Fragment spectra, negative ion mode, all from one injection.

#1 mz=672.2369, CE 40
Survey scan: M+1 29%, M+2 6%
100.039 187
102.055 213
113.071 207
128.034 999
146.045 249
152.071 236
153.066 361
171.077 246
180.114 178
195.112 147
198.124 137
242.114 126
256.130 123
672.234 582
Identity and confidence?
Small ions: 152.071 C8H10NO2-, 128.034 C5H6NO3-, 113.071 C5H9N2O-, 102.055 C4H8NO2-. Candidate ion formulas, none certain: C25H43N3O16P- (score 0.14, explains 100%). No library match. RT 3.2 min.

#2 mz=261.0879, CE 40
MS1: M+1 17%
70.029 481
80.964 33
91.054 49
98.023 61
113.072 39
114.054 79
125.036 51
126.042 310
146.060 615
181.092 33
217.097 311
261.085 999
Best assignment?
[M-H]- of C13H14N2O4; a weak lead is O=C(O)CC1NC(=O)C(Cc2ccccc2)NC1=O or something close to it. Likely class: Carboxylic acids and derivatives. RT 3.2 min.
Possible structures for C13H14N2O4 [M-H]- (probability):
  O=C(O)CC1NC(=O)C(Cc2ccccc2)NC1=O: 66%
  6-amino-3-benzyl-1,4-oxazocane-2,5,8-trione, NC1CC(=O)OC(=O)C(Cc2ccccc2)NC1=O: 5%
  none of these: 29%
Annotated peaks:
  70.029: C3H4NO-
  91.054: C7H7-
  98.023: C4H4NO2-
  113.072: C5H9N2O-
  114.054: C5H8NO2-
  125.036: C5H5N2O2-
  146.060: C9H8NO-
  217.097: C12H13N2O2- (loss of CO2)
  261.085: C13H13N2O4- precursor

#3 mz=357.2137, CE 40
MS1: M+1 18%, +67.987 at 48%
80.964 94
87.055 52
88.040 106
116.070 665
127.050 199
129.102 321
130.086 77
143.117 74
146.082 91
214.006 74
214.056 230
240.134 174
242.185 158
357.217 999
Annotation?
Small ions: 116.070 C5H10NO2-, 88.040 C3H6NO2-, 87.055 C3H7N2O-. No formula scored well. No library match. RT 3.2 min.

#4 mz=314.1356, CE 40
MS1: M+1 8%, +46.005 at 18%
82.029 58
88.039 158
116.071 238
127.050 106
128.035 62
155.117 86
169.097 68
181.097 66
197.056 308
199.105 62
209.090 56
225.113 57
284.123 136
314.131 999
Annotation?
Mass differences fit CH2O to 284.123. Candidate ion formulas, none certain: C13H20N3O6- (score 0.70, explains 95%). The first would be C13H21N3O6 as [M-H]-. Under C13H20N3O6-: fragment formulas: 284.123 C12H18N3O5-, 225.113 C12H17O4-, 209.090 C10H13N2O3-, 197.056 C8H9N2O4-, 181.097 C9H13N2O2-, 169.097 C8H13N2O2-, 155.117 C8H15N2O-, 128.035 C5H6NO3-, 127.050 C5H7N2O2-, 116.071 C5H10NO2-, 88.039 C3H6NO2-, 82.029 C4H4NO-. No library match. RT 3.2 min.

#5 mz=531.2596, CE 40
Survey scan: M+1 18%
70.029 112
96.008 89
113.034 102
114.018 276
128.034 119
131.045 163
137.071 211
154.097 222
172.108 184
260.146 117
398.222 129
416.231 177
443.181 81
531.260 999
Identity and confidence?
Small ions: 128.034 C5H6NO3-, 114.018 C4H4NO3-, 113.034 C4H5N2O2-, 96.008 C4H2NO2-, 70.029 C3H4NO-. Candidate ion formulas, none certain: C18H39N6O12- (score 0.10, explains 100%). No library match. RT 3.2 min.

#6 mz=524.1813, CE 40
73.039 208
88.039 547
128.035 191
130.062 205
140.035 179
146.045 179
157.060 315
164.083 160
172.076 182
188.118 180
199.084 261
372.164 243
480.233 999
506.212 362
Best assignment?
Small ions: 128.035 C5H6NO3-, 88.039 C3H6NO2-, 73.039 C2H5N2O-. No formula scored well. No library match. The spectrum may be mixed. RT 3.2 min.

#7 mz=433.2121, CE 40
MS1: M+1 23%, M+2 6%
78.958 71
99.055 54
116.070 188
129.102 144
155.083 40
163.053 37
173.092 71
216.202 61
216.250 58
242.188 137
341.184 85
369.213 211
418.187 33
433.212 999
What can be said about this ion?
Candidate ion formulas, none certain: C26H29N2O4- (score 0.51, explains 75%); C18H33N4O6S- (score 0.19, explains 79%). The first would be C26H30N2O4 as [M-H]-. Under C26H29N2O4-: assigned ions: 341.184 C20H25N2O3-, 242.188 C17H24N-, 173.092 C7H13N2O3-, 163.053 C13H7-, 155.083 C7H11N2O2-, 129.102 C6H13N2O-, 116.070 C5H10NO2-, 99.055 C4H7N2O-. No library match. RT 3.3 min.

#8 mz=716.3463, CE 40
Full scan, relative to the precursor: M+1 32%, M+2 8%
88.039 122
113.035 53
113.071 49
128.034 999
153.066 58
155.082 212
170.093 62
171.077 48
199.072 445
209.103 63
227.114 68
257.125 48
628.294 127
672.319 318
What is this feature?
Small ions: 128.034 C5H6NO3-, 88.039 C3H6NO2-. No formula scored well. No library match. RT 3.3 min.

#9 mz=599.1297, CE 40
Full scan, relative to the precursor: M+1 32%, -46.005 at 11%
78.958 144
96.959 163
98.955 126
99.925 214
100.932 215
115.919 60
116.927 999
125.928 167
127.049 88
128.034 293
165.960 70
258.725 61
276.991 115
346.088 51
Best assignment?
Likely inorganic or metal-containing ion. RT 3.3 min.

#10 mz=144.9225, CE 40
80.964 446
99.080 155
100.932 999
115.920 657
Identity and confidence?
Likely inorganic or metal-containing ion. RT 3.3 min.

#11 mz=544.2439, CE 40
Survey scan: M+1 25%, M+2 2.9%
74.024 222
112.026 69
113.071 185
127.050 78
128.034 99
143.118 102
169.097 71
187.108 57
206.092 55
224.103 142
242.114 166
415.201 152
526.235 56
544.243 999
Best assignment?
Mass differences fit C5H7NO3 to 415.201. Small ions: 128.034 C5H6NO3-, 113.071 C5H9N2O-, 74.024 C2H4NO2-. Commonly read as 74.024 (glycinate), though other structures fit. Candidate ion formulas, none certain: C31H34N3O6- (score 0.32, explains 93%); C24H39N3O9P- (score 0.13, explains 96%). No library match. RT 3.3 min.

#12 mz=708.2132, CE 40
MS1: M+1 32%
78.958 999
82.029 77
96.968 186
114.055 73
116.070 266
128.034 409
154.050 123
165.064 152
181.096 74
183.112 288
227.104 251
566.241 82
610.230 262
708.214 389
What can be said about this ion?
Mass differences fit H3PO4 to 610.230. Small ions: 128.034 C5H6NO3-, 116.070 C5H10NO2-, 114.055 C5H8NO2-, 82.029 C4H4NO-. No formula scored well. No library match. RT 3.3 min.

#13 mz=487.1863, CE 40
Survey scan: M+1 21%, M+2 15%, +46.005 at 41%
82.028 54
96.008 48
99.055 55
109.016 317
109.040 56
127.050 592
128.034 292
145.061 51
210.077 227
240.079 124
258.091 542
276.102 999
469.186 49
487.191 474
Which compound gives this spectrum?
Ion formula probably C20H31N4O8S-. Another ion of the same compound would help confirm this. RT 3.3 min.
Annotated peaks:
  82.028: C4H4NO-
  96.008: C4H2NO2-
  99.055: C4H7N2O-
  109.040: C5H5N2O-
  127.050: C5H7N2O2-
  128.034: C5H6NO3-
  145.061: C5H9N2O3-

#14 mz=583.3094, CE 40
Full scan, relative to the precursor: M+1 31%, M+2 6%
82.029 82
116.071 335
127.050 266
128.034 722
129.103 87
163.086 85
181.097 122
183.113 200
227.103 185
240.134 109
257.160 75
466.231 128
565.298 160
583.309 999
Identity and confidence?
Small ions: 128.034 C5H6NO3-, 116.071 C5H10NO2-. No formula scored well. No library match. RT 3.3 min.

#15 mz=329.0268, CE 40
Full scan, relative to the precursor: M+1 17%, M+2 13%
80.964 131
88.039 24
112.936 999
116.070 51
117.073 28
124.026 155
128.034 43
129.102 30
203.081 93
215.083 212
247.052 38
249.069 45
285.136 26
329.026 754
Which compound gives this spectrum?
Candidate ion formulas, none certain: C12H13N2O5S2- (score 0.66, explains 82%). The first would be C12H14N2O5S2 as [M-H]-. Under C12H13N2O5S2-: assigned ions: 249.069 C12H13N2O2S-, 203.081 C11H11N2O2-, 128.034 C5H6NO3-, 112.936 HO3S2-, 80.964 HO3S-. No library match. RT 3.3 min.

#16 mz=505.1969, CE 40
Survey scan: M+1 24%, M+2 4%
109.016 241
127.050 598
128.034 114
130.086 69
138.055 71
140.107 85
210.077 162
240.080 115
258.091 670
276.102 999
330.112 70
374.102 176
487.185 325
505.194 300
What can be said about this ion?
Ion formula probably C20H33N4O9S-. RT 3.3 min.
Annotated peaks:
  127.050: C5H7N2O2-
  128.034: C5H6NO3-
  130.086: C6H12NO2-
  138.055: C7H8NO2-
  140.107: C8H14NO-
  487.185: C20H31N4O8S- (loss of H2O)
  505.194: C20H33N4O9S- precursor

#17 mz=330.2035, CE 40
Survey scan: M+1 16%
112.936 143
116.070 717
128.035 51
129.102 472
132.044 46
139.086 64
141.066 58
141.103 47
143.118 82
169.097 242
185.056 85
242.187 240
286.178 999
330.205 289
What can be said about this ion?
Ion C15H28N3O5-, likely [M-H]- of C15H29N3O5; structure open. RT 3.3 min.
Possible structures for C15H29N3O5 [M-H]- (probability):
  Leu-Thr-Val, CC(C)CC(N)C(=O)NC(C(=O)NC(C(=O)O)C(C)C)C(C)O: 14%
  Ile-Thr-Val, CCC(C)C(N)C(=O)NC(C(=O)NC(C(=O)O)C(C)C)C(C)O: 11%
  none of these: 75%
Annotated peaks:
  116.070: C5H10NO2-
  128.035: C5H6NO3-
  129.102: C6H13N2O-
  132.044: C8H6NO-
  139.086: C7H11N2O-
  141.066: C6H9N2O2-
  141.103: C7H13N2O-
  143.118: C7H15N2O-
  169.097: C8H13N2O2-
  185.056: C7H9N2O4-

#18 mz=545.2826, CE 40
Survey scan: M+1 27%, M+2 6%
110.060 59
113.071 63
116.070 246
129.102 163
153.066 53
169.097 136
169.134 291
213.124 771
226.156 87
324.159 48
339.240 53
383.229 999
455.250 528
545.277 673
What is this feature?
Ion C24H41N4O10-, likely [M-H]- of C24H42N4O10; structure open. RT 3.3 min.
Annotated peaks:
  110.060: C6H8NO-
  113.071: C5H9N2O-
  116.070: C5H10NO2-
  129.102: C6H13N2O-
  153.066: C7H9N2O2-
  169.097: C8H13N2O2-
  169.134: C9H17N2O-
  213.124: C10H17N2O3-
  455.250: C21H35N4O7- (loss of C3H6O3)
  545.277: C24H41N4O10- precursor

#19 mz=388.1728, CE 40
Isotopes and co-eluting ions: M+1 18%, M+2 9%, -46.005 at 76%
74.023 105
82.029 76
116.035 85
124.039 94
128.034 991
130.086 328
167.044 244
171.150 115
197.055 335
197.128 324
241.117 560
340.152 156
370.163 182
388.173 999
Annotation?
Candidate ion formulas, none certain: C16H26N3O8- (score 0.57, explains 83%). Under C16H26N3O8-: fragments: 241.117 C11H17N2O4-, 197.128 C10H17N2O2-, 197.055 C8H9N2O4-, 167.044 C7H7N2O3-, 130.086 C6H12NO2-, 128.034 C5H6NO3-, 124.039 C6H6NO2-, 116.035 C4H6NO3-, 82.029 C4H4NO-, 74.023 C2H4NO2-. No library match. RT 3.3 min.

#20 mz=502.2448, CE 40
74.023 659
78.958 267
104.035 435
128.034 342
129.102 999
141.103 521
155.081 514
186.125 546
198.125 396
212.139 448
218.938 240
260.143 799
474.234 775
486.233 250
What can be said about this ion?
Small ions: 128.034 C5H6NO3-, 104.035 C3H6NO3-, 74.023 C2H4NO2-. Commonly read as 74.023 (glycinate), though other structures fit. No formula scored well. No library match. RT 3.3 min.

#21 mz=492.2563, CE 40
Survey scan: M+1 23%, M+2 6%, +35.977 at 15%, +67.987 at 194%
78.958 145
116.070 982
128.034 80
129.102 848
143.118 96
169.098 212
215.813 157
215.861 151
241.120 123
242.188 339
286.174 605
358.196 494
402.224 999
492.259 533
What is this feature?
Small ions: 128.034 C5H6NO3-, 116.070 C5H10NO2-. No formula scored well. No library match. RT 3.3 min.

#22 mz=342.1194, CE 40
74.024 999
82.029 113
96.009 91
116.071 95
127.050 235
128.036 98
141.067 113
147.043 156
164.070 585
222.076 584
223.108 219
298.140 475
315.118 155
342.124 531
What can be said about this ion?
Small ions: 116.071 C5H10NO2-, 96.009 C4H2NO2-, 82.029 C4H4NO-, 74.024 C2H4NO2-. Commonly read as 74.024 (glycinate), though other structures fit. No formula scored well. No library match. The spectrum may be mixed. RT 3.3 min.

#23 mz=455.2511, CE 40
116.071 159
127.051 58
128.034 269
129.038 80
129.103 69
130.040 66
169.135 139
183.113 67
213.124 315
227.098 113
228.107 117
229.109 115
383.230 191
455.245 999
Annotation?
Small ions: 128.034 C5H6NO3-, 116.071 C5H10NO2-. No formula scored well. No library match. The spectrum may be mixed. RT 3.3 min.

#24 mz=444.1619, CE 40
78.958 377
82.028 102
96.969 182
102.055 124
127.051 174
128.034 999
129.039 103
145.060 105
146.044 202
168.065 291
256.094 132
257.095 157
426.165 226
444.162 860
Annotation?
Small ions: 145.060 C5H9N2O3-, 128.034 C5H6NO3-, 102.055 C4H8NO2-. No formula scored well. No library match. The spectrum may be mixed. RT 3.3 min.

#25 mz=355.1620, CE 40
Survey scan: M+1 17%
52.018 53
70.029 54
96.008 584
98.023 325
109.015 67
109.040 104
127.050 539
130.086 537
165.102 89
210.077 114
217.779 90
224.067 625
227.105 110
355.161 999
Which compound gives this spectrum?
Ion formula probably C15H23N4O6-. This spectrum alone may not be enough to confirm it. RT 3.3 min.
Annotated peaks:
  52.018: C3H2N-
  70.029: C3H4NO-
  96.008: C4H2NO2-
  98.023: C4H4NO2-
  109.040: C5H5N2O-
  127.050: C5H7N2O2-
  130.086: C6H12NO2-
  165.102: C9H13N2O-
  355.161: C15H23N4O6- precursor

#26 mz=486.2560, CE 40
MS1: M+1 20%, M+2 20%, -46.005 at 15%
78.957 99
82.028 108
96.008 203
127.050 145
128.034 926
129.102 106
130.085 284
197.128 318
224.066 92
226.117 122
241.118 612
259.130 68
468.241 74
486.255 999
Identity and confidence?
Small ions: 128.034 C5H6NO3-. No formula scored well. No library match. RT 3.3 min.

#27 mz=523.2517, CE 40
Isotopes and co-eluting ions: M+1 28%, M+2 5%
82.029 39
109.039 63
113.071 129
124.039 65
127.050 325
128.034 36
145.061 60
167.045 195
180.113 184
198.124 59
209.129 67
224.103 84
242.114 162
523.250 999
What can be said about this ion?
Small ions: 128.034 C5H6NO3-, 113.071 C5H9N2O-, 109.039 C5H5N2O-. No formula scored well. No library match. RT 3.3 min.

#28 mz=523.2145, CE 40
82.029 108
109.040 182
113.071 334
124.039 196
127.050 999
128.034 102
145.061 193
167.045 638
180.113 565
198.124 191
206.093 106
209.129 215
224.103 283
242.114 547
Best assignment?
Small ions: 128.034 C5H6NO3-, 113.071 C5H9N2O-. Candidate ion formulas, none certain: C21H35N2O13- (score 0.21, explains 97%). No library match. The spectrum may be mixed. RT 3.3 min.

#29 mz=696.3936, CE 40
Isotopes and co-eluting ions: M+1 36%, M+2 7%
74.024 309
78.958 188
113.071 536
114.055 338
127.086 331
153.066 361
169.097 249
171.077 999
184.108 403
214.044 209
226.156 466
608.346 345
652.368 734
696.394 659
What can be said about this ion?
Small ions: 114.055 C5H8NO2-, 113.071 C5H9N2O-, 74.024 C2H4NO2-. Commonly read as 74.024 (glycinate), though other structures fit. No formula scored well. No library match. RT 3.4 min.
